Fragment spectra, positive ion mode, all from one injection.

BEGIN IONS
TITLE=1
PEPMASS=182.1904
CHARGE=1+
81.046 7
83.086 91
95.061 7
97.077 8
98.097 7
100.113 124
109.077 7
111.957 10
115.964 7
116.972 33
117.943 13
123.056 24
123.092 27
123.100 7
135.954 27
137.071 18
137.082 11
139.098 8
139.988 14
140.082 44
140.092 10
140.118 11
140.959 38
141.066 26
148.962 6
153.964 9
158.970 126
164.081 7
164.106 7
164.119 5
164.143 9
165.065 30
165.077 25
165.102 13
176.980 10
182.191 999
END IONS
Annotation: The ion is C12H24N+. Retention time: 12.6 min.

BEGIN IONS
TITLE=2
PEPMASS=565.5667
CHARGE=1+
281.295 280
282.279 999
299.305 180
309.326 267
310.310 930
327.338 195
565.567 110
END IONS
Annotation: Likely N-[2-(hexadecanoylamino)ethyl]octadecanamide, CCCCCCCCCCCCCCCCCC(=O)NCCNC(=O)CCCCCCCCCCCCCCC or a close isomer (C36H72N2O2, [M+H]+). Retention time: 11.5 min.
Chance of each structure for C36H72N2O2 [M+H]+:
  73% N-[2-(hexadecanoylamino)ethyl]octadecanamide, CCCCCCCCCCCCCCCCCC(=O)NCCNC(=O)CCCCCCCCCCCCCCC
  27% not listed
Assigned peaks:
  282.279 C18H36NO+
  309.326 C20H41N2+
  310.310 C20H40NO+
  327.338 C20H43N2O+
  565.567 C36H73N2O2+ (precursor)

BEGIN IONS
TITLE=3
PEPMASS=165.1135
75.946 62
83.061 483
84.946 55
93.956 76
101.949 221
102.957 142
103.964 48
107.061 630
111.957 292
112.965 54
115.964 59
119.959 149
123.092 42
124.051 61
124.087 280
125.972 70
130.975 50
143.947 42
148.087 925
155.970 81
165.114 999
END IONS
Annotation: The ion is C8H13N4+. A better scan would help confirm this. Retention time: 13.1 min.
Assigned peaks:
  83.061 C4H7N2+ (loss of C4H6N2)
  107.061 C6H7N2+ (loss of C2H6N2)
  123.092 C7H11N2+ (loss of CH2N2)
  124.087 C6H10N3+ (loss of C2H3N)
  148.087 C8H10N3+ (loss of NH3)
  165.114 C8H13N4+ (precursor)

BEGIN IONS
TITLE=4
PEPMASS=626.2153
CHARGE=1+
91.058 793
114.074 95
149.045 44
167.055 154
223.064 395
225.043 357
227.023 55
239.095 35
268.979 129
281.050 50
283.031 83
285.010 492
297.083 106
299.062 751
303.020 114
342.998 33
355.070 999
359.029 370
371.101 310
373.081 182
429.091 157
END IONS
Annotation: Reads as siloxane background ion. Retention time: 12.8 min.

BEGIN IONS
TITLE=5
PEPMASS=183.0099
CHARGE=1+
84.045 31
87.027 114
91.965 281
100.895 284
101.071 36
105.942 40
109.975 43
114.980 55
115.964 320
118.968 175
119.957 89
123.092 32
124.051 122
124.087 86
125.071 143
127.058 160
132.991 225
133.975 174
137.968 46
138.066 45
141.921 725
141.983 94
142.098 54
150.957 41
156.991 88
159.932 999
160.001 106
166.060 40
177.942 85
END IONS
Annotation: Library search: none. Formula: undetermined. Retention time: 13.1 min.

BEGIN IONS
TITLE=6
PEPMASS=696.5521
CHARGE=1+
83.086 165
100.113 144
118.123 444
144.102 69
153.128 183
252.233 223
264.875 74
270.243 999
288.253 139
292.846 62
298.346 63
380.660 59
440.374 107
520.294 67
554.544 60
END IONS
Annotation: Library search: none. Formula candidates: C39H74N3O7+ (score 0.08, explains 78%). Small ions: 153.128 C10H17O+, 144.102 C7H14NO2+, 118.123 C6H16NO+, 100.113 C6H14N+, 83.086 C6H11+. Retention time: 11.6 min.

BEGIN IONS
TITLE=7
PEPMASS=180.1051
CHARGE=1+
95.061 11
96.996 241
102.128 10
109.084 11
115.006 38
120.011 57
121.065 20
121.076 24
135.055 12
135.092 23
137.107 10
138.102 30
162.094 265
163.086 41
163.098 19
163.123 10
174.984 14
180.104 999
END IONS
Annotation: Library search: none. Formula: undetermined. Mass differences fit H2O to 162.094. Retention time: 13.1 min.

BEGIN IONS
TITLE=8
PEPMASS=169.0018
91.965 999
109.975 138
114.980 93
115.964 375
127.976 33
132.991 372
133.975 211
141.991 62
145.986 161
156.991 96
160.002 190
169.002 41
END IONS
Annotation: Reads as inorganic or metal-containing ion. Retention time: 13.0 min.

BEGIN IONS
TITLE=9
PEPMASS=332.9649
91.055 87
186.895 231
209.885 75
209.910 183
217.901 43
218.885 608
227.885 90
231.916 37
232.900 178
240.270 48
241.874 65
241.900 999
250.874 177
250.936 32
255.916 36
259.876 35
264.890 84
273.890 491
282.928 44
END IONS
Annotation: Reads as inorganic or metal-containing ion. Retention time: 13.0 min.

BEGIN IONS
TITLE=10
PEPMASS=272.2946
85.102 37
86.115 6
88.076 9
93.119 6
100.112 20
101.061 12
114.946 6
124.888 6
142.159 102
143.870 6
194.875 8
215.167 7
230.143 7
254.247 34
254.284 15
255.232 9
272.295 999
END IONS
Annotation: Likely formula C17H37NO ([M+H]+, ion C17H38NO+). Retention time: 11.4 min.
Assigned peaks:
  85.102 C6H13+
  88.076 C4H10NO+
  100.112 C6H14N+
  142.159 C9H20N+
  254.284 C17H36N+ (loss of H2O)
  272.295 C17H38NO+ (precursor)

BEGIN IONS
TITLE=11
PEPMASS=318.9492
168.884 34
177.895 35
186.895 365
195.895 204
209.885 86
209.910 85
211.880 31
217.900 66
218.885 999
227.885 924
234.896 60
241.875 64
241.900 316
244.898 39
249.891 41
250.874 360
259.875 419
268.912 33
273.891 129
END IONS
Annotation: Reads as inorganic or metal-containing ion. Retention time: 13.0 min.

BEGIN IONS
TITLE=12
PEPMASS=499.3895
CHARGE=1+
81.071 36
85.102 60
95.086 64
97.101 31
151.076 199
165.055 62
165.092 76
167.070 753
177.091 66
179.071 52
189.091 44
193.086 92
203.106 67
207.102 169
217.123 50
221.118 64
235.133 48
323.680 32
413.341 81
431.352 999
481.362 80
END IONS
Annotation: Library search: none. Formula: undetermined. Small ions: 95.086 C7H11+, 85.102 C6H13+. Retention time: 12.9 min.

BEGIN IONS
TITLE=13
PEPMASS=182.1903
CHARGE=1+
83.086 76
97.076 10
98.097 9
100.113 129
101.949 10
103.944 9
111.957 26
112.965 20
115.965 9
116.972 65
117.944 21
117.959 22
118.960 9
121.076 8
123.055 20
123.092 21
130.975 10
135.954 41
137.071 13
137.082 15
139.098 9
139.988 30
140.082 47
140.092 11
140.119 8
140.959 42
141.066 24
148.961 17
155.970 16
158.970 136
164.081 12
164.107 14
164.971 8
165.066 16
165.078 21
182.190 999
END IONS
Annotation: The ion is C12H24N+. Retention time: 12.9 min.

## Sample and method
Instrument: Q Exactive
Run details: run type: pooled QC; method: basic mobile phase
Dataset: 2D-DOM I
Keywords: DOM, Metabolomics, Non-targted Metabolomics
